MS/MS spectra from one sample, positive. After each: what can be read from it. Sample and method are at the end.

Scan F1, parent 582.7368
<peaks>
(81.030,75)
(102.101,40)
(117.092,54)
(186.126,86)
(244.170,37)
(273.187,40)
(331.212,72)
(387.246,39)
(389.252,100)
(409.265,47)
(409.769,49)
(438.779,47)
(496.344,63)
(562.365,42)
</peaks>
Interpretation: Small ions: 117.092 C6H13O2+. No formula scored well. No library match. It comes off at 9.2 min.

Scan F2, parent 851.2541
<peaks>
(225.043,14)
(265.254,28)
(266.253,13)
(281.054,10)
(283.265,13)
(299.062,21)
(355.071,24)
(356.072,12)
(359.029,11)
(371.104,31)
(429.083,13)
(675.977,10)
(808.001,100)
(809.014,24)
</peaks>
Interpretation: Reads as siloxane background ion. This scan alone may not settle the call. It comes off at 9.5 min.

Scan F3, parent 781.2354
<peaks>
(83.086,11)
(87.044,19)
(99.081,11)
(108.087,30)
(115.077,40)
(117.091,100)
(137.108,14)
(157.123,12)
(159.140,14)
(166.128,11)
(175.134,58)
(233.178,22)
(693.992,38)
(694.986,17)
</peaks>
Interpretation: Small ions: 157.123 C9H17O2+, 137.108 C8H13N2+, 117.091 C6H13O2+, 99.081 C6H11O+, 87.044 C4H7O2+, 83.086 C6H11+. No formula scored well. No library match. It comes off at 9.3 min.

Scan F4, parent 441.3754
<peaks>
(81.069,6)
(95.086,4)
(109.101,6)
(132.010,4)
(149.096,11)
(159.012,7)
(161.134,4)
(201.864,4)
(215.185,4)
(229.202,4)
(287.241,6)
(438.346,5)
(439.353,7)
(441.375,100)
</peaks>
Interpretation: Ion formula probably C30H49O2+. It comes off at 7.7 min.

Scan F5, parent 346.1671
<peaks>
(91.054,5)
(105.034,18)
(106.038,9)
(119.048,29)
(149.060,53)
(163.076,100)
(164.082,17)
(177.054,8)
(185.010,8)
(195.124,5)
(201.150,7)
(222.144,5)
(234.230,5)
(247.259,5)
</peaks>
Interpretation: Ion formula C19H24NO5+; adduct and structure open. This scan alone may not settle the call. It comes off at 5.1 min.
Peaks:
- 163.076: C10H11O2+
- 149.060: C9H9O2+
- 105.034: C7H5O+
- 91.054: C7H7+

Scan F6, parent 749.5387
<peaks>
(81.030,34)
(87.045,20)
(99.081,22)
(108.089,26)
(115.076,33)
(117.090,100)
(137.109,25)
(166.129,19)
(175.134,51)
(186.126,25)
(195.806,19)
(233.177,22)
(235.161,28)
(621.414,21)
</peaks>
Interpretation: Small ions: 137.109 C8H13N2+, 115.076 C6H11O2+, 99.081 C6H11O+, 87.045 C4H7O2+. No formula scored well. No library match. It comes off at 9.3 min.

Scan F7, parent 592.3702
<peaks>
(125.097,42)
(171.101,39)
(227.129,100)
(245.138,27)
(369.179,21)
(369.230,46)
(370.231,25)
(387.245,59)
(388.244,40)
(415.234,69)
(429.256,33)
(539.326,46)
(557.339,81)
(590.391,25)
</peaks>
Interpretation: Small ions: 125.097 C8H13O+. No formula scored well. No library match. It comes off at 4.4 min.

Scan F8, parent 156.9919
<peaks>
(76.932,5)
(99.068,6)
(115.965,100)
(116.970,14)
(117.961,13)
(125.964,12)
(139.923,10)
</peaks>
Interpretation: Reads as inorganic or metal-containing ion. It comes off at 7.8 min.

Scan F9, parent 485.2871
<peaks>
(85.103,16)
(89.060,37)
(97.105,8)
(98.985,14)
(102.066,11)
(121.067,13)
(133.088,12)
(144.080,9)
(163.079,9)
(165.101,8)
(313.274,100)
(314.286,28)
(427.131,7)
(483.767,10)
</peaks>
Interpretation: Tentatively the lipid LPG 16:0 (C22H45O9P, [M+H]+). This scan alone may not settle the call. It comes off at 5.5 min.
Peaks:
- 313.274: C19H37O3+
- 98.985: H4O4P+
- 89.060: C4H9O2+

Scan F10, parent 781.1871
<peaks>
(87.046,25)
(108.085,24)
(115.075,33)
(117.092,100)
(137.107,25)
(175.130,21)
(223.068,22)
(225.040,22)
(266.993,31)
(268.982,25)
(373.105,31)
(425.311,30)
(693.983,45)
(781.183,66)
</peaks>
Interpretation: Small ions: 137.107 C8H13N2+, 117.092 C6H13O2+. No formula scored well. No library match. It comes off at 9.0 min.

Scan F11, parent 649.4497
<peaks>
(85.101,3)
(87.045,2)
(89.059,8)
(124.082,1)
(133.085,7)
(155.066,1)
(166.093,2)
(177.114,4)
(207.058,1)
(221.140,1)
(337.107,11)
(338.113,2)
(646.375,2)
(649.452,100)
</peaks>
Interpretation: Ion formula probably C32H66NaO11+. This scan alone may not settle the call. It comes off at 5.8 min.

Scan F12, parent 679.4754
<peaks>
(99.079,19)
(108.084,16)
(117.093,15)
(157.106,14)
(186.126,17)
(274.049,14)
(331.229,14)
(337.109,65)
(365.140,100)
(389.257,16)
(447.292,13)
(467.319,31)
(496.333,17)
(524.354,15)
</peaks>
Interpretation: No formula scored well. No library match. It comes off at 8.6 min.

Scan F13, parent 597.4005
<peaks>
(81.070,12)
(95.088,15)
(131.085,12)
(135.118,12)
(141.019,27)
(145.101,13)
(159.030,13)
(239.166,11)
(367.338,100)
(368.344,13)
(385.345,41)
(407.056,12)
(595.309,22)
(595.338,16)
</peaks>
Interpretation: Small ions: 145.101 C11H13+, 141.019 C6H5O4+, 135.118 C10H15+, 81.070 C6H9+. No formula scored well. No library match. It comes off at 4.7 min.

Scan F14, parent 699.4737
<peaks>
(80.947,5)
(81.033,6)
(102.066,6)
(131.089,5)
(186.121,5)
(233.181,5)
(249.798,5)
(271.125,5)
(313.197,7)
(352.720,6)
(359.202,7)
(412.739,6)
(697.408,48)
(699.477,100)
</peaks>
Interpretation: Small ions: 102.066 C3H8N3O+. No formula scored well. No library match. It comes off at 7.9 min.

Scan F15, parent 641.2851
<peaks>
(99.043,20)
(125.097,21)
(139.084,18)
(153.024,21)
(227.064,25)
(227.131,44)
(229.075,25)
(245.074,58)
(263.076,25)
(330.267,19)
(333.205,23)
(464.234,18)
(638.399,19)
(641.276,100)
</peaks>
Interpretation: Small ions: 125.097 C8H13O+. No formula scored well. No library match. It comes off at 4.5 min.

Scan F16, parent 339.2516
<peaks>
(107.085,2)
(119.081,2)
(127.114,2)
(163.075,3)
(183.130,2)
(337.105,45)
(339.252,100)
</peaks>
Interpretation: Ion formula C18H36NaO4+; adduct and structure open. This ion alone may not settle the call. It comes off at 4.3 min.

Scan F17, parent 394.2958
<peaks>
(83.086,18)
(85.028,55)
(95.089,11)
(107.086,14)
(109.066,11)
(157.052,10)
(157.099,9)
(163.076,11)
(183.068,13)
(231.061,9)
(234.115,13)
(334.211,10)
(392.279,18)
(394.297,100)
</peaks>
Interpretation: Ion formula probably C23H40NO4+. It comes off at 4.4 min.

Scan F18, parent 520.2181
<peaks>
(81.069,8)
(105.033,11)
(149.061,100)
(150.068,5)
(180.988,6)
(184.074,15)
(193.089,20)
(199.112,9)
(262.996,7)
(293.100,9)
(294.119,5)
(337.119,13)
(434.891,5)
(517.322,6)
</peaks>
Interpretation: Likely formula C26H30O10 ([M+NH4]+, ion C26H34NO10+). This scan alone may not settle the call. It comes off at 4.9 min.
Candidates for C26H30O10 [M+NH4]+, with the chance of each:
- 21% O=C(CCC(=O)OCCOCCOC(=O)c1ccccc1)OCCOCCOC(=O)c1ccccc1 (in silico)
- 79% something else
Peaks:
- 294.119: C11H20NO8+
- 199.112: C14H15O+
- 193.089: C14H11N+•
- 184.074: C9H12O4+•
- 149.061: C9H9O2+

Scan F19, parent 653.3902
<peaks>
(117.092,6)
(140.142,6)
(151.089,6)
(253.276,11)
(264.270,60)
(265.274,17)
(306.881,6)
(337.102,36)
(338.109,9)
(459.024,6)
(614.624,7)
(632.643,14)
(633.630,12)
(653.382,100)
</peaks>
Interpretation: Small ions: 117.092 C6H13O2+. No formula scored well. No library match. It comes off at 8.8 min.

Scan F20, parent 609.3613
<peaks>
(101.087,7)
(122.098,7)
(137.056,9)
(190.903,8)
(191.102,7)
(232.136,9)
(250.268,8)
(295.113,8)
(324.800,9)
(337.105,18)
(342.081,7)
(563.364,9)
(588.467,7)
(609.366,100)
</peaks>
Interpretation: Small ions: 122.098 C8H12N+. No formula scored well. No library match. It comes off at 8.4 min.

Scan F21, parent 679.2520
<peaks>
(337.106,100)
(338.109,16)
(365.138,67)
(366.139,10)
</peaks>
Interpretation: Candidate ion formulas, none certain: C27H43N4O14S+ 0.17. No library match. It comes off at 5.3 min.

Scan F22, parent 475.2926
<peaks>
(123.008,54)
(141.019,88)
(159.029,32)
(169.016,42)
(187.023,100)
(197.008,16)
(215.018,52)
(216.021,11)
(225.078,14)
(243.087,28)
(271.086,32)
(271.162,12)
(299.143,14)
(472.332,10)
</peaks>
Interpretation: Likely formula C24H42O9 ([M+H]+, ion C24H43O9+). It comes off at 6.5 min.
Peaks:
- 243.087: C11H15O6+
- 215.018: C8H7O7+
- 197.008: C8H5O6+
- 187.023: C7H7O6+
- 159.029: C6H7O5+
- 141.019: C6H5O4+

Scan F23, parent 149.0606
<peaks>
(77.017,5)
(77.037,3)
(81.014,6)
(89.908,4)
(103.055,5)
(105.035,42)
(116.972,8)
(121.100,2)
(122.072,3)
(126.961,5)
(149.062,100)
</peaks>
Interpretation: [M+H]+ of C9H8O2; best candidate, uncertain: Cinnamic acid, O=C(O)C=Cc1ccccc1. This scan alone may not settle the call. It comes off at 6.7 min.
Candidates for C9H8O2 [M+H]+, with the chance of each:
- 57% Cinnamic acid, O=C(O)C=Cc1ccccc1
- 7% Vinyl benzoate, C=COC(=O)c1ccccc1
- 36% something else
Peaks:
- 149.062: precursor
- 105.035: C7H5O+ loss of C2H4O
- 103.055: C8H7+ loss of CH2O2

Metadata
Source: Homo sapiens
Acquired on: maXis
Extract: ethanol extraction
Material: stool
Recent antibiotic use: <1 week
Title: CMI - UVA Fecal Metabolomics 10.11.2018
Keywords: CMI, GNPS, Fecal, Metabolomics
